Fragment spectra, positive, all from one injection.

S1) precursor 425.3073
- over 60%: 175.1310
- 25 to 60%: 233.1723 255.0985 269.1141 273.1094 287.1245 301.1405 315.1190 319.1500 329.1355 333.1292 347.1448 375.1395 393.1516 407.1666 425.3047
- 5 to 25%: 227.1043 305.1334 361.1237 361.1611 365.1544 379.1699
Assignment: [M+H]+ of C21H44O8; probably PPG (7), CC(O)COC(C)COC(C)COC(C)COC(C)COC(C)COC(C)CO or a near isomer. Some main peaks are unassigned, so the spectrum may be mixed. It comes off at 6.0 min.

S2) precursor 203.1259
- over 60%: 125.0948 [C8H13O+ (C2H6O3 lost)]
- 25 to 60%: 203.1255 [precursor]
- 5 to 25%: 130.0449 135.0790 [C9H11O+ (CH8O3 lost)] 139.0502 153.0607 153.0893 [C9H13O2+ (CH6O2 lost)] 157.0994 157.1206 [C9H17O2+ (CH2O2 lost)] 162.0658 171.0998 [C9H15O3+ (CH4O lost)] 175.1099
- up to 5%: 129.0686 131.0842 142.0761 143.0841 147.0790 161.0943 175.0261 175.0734 185.0943 189.1101 [C9H17O4+ (CH2 lost)]
Assignment: [M+H]+ of C10H18O4; a weak lead is COC(=O)CCCCCCCC(=O)O or something close to it. (p = 0.51). It comes off at 6.2 min.
Candidates for C10H18O4 [M+H]+, with the chance of each: COC(=O)CCCCCCCC(=O)O 21%; Sebacic acid, O=C(O)CCCCCCCCC(=O)O 9%; none of these 70%

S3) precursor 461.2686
- over 60%: 461.2674 [precursor]
- 25 to 60%: 389.2471 [C18H38NaO7+ (C3H4O2 lost)]
- up to 5%: 429.1515 443.1658 443.2019
Assignment: C21H42NaO9+; most likely C21H42O9 as [M+Na]+. No structure assigned. Another ion of the same compound would help confirm this. (p = 0.72). It comes off at 6.2 min.

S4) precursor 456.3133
- over 60%: 131.0689 [C6H11O3+]
- 5 to 25%: 175.1311 [C9H19O3+] 189.1100 [C9H17O4+] 247.1514 [C12H23O5+] 361.1606 389.1549 407.1289 407.1653 415.1685 421.1810 439.1552 439.1915 439.2855 [C21H43O9+ (NH3 lost)]
- up to 5%: 251.1823 287.1251 329.1348 347.1449 379.1718 403.1707 415.1325 421.1450 421.2171
Assignment: C21H46NO9+; most likely C21H42O9 as [M+NH4]+. No structure assigned. (p = 0.80). It comes off at 6.3 min.

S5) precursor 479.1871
- over 60%: 479.1848 [precursor]
- 5 to 25%: 341.1351 [C20H21O5+] 355.1502 [C21H23O5+] 369.1292 [C21H21O6+] 373.1602 [C21H25O6+] 383.1452 [C22H23O6+ (C2H8O4 lost)] 383.1814 [C23H27O5+ (CH4O5 lost)] 387.1408 [C21H23O7+ (C3H8O3 lost)] 401.1556 [C22H25O7+ (C2H6O3 lost)] 401.1919 [C23H29O6+ (CH2O4 lost)] 411.1765 415.1718 [C23H27O7+ (CH2O2 + H2O lost)] 415.2077 419.1665 [C22H27O8+ (C2H4O2 lost)] 429.1505 [C23H25O8+ (CH6O2 lost)] 429.1870 433.1816 [C23H29O8+ (CH2O2 lost)] 443.1654 [C24H27O8+ (2 H2O lost)] 443.2020 447.1615 [C23H27O9+ (CH4O lost)] 461.1762 [C24H29O9+ (H2O lost)] 461.2132
Assignment: C24H31O10+; most likely C24H30O10 as [M+H]+. No structure assigned. (p = 0.72). It comes off at 6.3 min.

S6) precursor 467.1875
- over 60%: 467.1850 [precursor]
- 25 to 60%: 435.1608 [C22H27O9+ (CH4O lost)]
- 5 to 25%: 297.1095 301.1406 [C18H21O4+] 329.1348 [C19H21O5+] 339.1194 [C20H19O5+] 343.1501 [C20H23O5+] 357.1294 [C20H21O6+] 361.1603 [C20H25O6+] 371.1447 [C21H23O6+ (C2H8O4 lost)] 371.1815 [C22H27O5+ (CH4O5 lost)] 375.1385 389.1559 [C21H25O7+ (C2H6O3 lost)] 389.1919 [C22H29O6+ (CH2O4 lost)] 399.1747 407.1664 [C21H27O8+ (C2H4O2 lost)] 417.1505 [C22H25O8+ (CH6O2 lost)] 417.1861 421.1820 [C22H29O8+ (CH2O2 lost)] 431.1694 449.1764 [C23H29O9+ (H2O lost)] 449.2127
Assignment: C23H31O10+; most likely C23H30O10 as [M+H]+. No structure assigned. (p = 0.85). It comes off at 6.4 min.

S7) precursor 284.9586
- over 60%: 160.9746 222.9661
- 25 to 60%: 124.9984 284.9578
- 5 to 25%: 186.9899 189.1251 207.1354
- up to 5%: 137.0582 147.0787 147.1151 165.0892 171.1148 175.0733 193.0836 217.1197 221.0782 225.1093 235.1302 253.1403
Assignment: Likely Tris(2-chloroethyl) phosphate, O=P(OCCCl)(OCCCl)OCCCl (C6H12Cl3O4P, [M+H]+). (p = 0.81). It comes off at 6.5 min.
Candidates for C6H12Cl3O4P [M+H]+, with the chance of each: Tris(2-chloroethyl) phosphate, O=P(OCCCl)(OCCCl)OCCCl 81%; none of these 19%

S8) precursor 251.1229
- over 60%: 251.1226 [precursor]
- 5 to 25%: 131.0840 [C10H11+] 135.0425 [C8H7O2+] 145.0994 [C11H13+] 147.0787 [C10H11O+] 149.0943 [C10H13O+] 163.1098 [C11H15O+ (CH5NaO3 lost)] 173.0940 [C12H13O+ (H7NaO3 lost)] 177.0889 [C11H13O2+ (CH7NaO2 lost)] 191.1043 [C12H15O2+ (H5NaO2 lost)] 209.1145 [C12H17O3+ (H3NaO lost)] 219.0989
- up to 5%: 125.0582 [C7H9O2+] 133.0631 [C9H9O+] 135.0788 [C9H11O+] 137.0580 [C8H9O2+] 159.0785 [C11H11O+ (CH9NaO3 lost)] 163.0734 [C10H11O2+ (C2H9NaO2 lost)] 201.0887 205.1199 223.1302 233.1142
Assignment: C12H20NaO4+; most likely C12H20O4 as [M+Na]+. No structure assigned. (p = 0.89). It comes off at 6.5 min.

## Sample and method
Listed for the study as a whole: Synechococcus, environmental samples
MS platform: Orbitrap Fusion
Preparation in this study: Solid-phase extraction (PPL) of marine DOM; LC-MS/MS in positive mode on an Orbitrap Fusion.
Method: positive mode MS2, Orbitrap Fusion
Material: algal extract diluted in marine DOM
Data set: DOM Interlab-LCMS 2021 - lab20
